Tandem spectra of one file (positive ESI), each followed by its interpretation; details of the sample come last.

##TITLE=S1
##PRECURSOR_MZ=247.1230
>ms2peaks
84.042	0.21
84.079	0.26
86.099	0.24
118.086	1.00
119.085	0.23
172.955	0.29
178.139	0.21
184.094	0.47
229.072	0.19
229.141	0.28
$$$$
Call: Small ions: 119.085 C9H11+, 118.086 C5H12NO2+. Elutes at 0.6 min.

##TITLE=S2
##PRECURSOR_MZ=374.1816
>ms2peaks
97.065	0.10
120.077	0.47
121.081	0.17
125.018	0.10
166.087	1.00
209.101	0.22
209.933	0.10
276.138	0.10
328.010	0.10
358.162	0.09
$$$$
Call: Ion formula probably C17H28NO8+. A better scan would help confirm this. Elutes at 0.8 min.

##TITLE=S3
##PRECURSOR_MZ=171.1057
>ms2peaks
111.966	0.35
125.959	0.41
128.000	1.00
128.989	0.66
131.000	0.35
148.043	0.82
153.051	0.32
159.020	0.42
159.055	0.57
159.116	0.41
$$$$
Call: No annotation. Elutes at 0.9 min.

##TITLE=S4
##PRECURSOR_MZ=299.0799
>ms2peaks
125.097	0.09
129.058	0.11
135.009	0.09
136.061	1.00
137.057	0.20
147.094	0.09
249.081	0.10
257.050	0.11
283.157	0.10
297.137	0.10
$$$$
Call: No annotation. Elutes at 1.0 min.

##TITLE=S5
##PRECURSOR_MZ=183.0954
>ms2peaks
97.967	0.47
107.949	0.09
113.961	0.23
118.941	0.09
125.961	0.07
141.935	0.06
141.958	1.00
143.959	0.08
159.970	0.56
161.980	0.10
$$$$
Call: Reads as inorganic or metal-containing ion. Estimated probability 0.80. Elutes at 1.3 min.

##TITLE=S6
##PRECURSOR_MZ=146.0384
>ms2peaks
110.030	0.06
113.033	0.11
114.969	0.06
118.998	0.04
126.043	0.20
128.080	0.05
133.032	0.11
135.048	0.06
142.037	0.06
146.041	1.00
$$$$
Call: Not annotated. Elutes at 1.9 min.

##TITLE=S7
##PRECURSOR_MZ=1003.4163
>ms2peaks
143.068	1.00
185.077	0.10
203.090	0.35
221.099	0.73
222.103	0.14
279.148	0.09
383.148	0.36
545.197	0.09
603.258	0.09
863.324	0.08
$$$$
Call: Unassigned. Elutes at 1.9 min.

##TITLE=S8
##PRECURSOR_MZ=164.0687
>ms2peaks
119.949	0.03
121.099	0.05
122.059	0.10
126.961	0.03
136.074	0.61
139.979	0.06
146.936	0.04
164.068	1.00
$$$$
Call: Small ions: 122.059 C7H8NO+. Elutes at 1.9 min.

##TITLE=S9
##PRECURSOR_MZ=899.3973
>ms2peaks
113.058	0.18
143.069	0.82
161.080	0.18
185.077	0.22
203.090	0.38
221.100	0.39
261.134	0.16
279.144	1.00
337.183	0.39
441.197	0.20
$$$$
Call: Not annotated. Elutes at 2.2 min.

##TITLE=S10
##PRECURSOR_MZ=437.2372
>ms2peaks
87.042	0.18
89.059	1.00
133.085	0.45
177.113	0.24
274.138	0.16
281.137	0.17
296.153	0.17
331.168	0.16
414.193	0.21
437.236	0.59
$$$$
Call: Small ions: 89.059 C4H9O2+. Elutes at 3.2 min.

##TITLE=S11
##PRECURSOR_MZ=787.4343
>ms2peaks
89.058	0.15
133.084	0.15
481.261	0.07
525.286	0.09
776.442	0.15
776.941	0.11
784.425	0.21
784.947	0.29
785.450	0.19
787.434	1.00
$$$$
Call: Small ions: 89.058 C4H9O2+. Elutes at 3.6 min.

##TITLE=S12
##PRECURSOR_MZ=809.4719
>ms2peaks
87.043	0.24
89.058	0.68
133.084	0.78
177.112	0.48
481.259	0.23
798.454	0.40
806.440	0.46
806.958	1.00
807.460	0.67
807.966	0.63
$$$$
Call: Small ions: 89.058 C4H9O2+, 87.043 C4H7O2+. Elutes at 3.6 min.

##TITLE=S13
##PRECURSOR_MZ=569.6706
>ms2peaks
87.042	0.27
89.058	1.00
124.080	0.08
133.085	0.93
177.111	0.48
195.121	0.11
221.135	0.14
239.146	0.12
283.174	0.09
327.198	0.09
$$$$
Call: Small ions: 89.058 C4H9O2+. Elutes at 3.7 min.

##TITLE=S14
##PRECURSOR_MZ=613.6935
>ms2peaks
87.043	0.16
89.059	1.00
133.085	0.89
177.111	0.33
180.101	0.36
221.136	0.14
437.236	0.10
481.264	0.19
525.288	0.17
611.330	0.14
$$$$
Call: Small ions: 89.059 C4H9O2+, 87.043 C4H7O2+. Elutes at 3.7 min.

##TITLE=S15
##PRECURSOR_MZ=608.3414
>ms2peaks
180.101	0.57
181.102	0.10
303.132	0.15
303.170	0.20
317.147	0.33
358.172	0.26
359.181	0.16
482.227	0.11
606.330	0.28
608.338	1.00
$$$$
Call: No confident match or formula. Elutes at 3.9 min.

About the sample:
Source: Homo sapiens
MS platform: maXis impact HD
Study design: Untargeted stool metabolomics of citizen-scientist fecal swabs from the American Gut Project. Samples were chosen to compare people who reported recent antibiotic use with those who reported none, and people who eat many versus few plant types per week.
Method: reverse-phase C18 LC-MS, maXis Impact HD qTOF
Extract: 90% ethanol-water
Material: stool (fecal swab)
Dataset: American Gut Phase 1 - Metabolomics
Keywords: human, stool, fecal, metabolome
